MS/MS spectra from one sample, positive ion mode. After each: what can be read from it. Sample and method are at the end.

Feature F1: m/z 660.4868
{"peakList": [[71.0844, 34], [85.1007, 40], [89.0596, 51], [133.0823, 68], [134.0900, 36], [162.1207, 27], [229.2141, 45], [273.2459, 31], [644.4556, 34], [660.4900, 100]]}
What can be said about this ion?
Best ion formula, uncertain: C32H70NO12+. Likely class: Organooxygen compounds. RT 140 s.

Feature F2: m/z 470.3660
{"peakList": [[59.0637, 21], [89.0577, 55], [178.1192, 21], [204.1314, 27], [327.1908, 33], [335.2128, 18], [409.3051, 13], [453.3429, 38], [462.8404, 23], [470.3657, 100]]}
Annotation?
Mass differences fit NH3 to 453.3429. Best ion formula, uncertain: C23H52NO8+. A better scan would help confirm this. RT 135 s.

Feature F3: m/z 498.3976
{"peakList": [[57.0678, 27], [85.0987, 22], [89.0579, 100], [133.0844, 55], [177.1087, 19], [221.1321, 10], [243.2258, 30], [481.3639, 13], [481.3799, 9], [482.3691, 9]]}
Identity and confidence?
Ion C25H56NO8+, likely [M+NH4]+ of C25H52O8; structure open. A better scan would help confirm this. RT 149 s.
Possible structures for C25H52O8 [M+NH4]+ (probability): 42% CCCCCCCCCCCOCCOCCOCCOCCOCCOCCOCCO; 58% none of these

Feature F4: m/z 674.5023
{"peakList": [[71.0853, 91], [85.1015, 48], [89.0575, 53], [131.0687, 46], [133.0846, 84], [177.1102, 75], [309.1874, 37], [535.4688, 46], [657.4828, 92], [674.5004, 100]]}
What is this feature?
Ion C33H72NO12+, likely [M+NH4]+ of C33H68O12; structure open. RT 147 s.
Possible structures for C33H68O12 [M+NH4]+ (probability): 44% CCCCCCCCCCCOCCOCCOCCOCCOCCOCCOCCOCCOCCOCCOCCO; 5% CCCCCCOCCOCCOCCOCCOCCOCCOCCOCCOCCOCCOCCOCCCCC; 4% CCCCCCOCCOCCOCCOCCOCCOCCOCCOCCOCCOCCOCCOCC(C)CC; 47% none of these

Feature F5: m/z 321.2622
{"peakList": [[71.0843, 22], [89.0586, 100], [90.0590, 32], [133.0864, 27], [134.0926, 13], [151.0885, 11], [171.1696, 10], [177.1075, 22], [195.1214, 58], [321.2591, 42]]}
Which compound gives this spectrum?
Ion C17H37O5+, likely [M+H]+ of C17H36O5; structure open. A better scan would help confirm this. RT 137 s.
Possible structures for C17H36O5 [M+H]+ (probability): 31% 2-[2-[2-(2-nonoxyethoxy)ethoxy]ethoxy]ethanol, CCCCCCCCCOCCOCCOCCOCCO; 3% 2-[2-[2-[2-(3-methyloctoxy)ethoxy]ethoxy]ethoxy]ethanol, CCCCCC(C)CCOCCOCCOCCOCCO; 3% 2-[2-[2-(2-nonan-2-yloxyethoxy)ethoxy]ethoxy]ethanol, CCCCCCCC(C)OCCOCCOCCOCCO; 3% 2-[2-[2-[2-(6-methyloctoxy)ethoxy]ethoxy]ethoxy]ethanol, CCC(C)CCCCCOCCOCCOCCOCCO; 60% none of these

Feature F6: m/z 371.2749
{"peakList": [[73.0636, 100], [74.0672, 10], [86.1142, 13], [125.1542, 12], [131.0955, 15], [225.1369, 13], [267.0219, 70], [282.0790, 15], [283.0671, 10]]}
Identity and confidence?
Best ion formula, uncertain: C19H40NaO5+. This ion alone may not settle the call. RT 152 s.

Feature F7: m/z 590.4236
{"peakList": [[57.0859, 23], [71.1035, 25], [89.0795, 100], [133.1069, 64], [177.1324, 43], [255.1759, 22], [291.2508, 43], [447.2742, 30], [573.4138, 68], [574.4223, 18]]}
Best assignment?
The ion is C31H60NO9+. A better scan would help confirm this. RT 152 s.

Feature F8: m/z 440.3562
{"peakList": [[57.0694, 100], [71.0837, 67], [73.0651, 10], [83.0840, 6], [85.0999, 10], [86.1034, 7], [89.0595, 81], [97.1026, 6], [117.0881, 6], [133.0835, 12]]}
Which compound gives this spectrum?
[M+NH4]+ of C22H46O7; a weak lead is CCCCCCCCCCOCCOCCOCCOCCOCCOCCO or something close to it. RT 142 s.
Possible structures for C22H46O7 [M+NH4]+ (probability): 52% CCCCCCCCCCOCCOCCOCCOCCOCCOCCO; 5% CC(C)CCCCCCCOCCOCCOCCOCCOCCOCCO; 43% none of these

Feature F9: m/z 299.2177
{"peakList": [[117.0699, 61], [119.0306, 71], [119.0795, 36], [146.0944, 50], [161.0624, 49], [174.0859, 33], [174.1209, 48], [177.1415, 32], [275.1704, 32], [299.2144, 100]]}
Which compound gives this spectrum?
Formula: undetermined. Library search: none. RT 138 s.

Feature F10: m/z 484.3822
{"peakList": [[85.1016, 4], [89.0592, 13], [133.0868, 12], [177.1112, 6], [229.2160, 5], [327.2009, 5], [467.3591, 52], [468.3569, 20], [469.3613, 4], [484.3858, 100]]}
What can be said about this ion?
Mass differences fit NH3 to 467.3591. [M+NH4]+ of C24H50O8; a weak lead is CCCCCCCCCCOCCOCCOCCOCCOCCOCCOCCO or something close to it. RT 141 s.
Possible structures for C24H50O8 [M+NH4]+ (probability): 57% CCCCCCCCCCOCCOCCOCCOCCOCCOCCOCCO; 6% CC(C)CCCCCCCOCCOCCOCCOCCOCCOCCOCCO; 37% none of these

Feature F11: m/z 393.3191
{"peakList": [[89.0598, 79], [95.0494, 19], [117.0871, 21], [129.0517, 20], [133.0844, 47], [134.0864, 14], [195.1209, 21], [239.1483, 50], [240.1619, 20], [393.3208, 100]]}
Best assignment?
Ion C21H45O6+, likely [M+H]+ of C21H44O6; structure open. RT 151 s.
Possible structures for C21H44O6 [M+H]+ (probability): 20% 2-[2-[2-[2-(2-undecoxyethoxy)ethoxy]ethoxy]ethoxy]ethanol, CCCCCCCCCCCOCCOCCOCCOCCOCCO; 5% CCCCCCCC(C)CCOCCOCCOCCOCCOCCO; 4% CCCCC(C)CCCCCOCCOCCOCCOCCOCCO; 4% CC(C)CCCCCCCCOCCOCCOCCOCCOCCO; 4% CCCC(C)CCCCCCOCCOCCOCCOCCOCCO; 63% none of these

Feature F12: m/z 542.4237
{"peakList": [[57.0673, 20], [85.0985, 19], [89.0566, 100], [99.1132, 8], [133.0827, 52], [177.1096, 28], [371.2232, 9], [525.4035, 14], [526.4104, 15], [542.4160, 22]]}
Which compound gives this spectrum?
The ion is C27H60NO9+. A better scan would help confirm this. Much of the strong signal is not assigned to this ion. RT 148 s.

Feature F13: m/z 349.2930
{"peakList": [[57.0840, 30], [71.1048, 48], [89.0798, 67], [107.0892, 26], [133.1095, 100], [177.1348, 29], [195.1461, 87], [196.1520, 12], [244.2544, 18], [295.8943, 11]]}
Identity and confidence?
The ion is C19H41O5+. A better scan would help confirm this. Much of the strong signal is not assigned to this ion. RT 152 s.

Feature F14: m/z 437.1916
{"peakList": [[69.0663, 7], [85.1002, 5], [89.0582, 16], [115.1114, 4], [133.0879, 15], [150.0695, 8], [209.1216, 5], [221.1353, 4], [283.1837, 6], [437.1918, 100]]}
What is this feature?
Best ion formula, uncertain: C24H30NaO6+. This ion alone may not settle the call. RT 138 s.

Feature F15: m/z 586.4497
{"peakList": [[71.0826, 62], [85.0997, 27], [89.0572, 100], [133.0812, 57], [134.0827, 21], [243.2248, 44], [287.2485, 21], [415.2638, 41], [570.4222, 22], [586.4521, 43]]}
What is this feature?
The ion is C29H64NO10+. Much of the strong signal is not assigned to this ion. RT 148 s.

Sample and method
Source: Antarctic bacteria
Mass spectrometer: Agilent QTOF
Study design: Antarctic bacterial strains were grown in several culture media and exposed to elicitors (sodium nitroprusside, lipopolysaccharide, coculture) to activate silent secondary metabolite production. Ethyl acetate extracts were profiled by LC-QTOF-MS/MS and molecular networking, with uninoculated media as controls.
Treatment: sodium nitroprusside (SNP)
Data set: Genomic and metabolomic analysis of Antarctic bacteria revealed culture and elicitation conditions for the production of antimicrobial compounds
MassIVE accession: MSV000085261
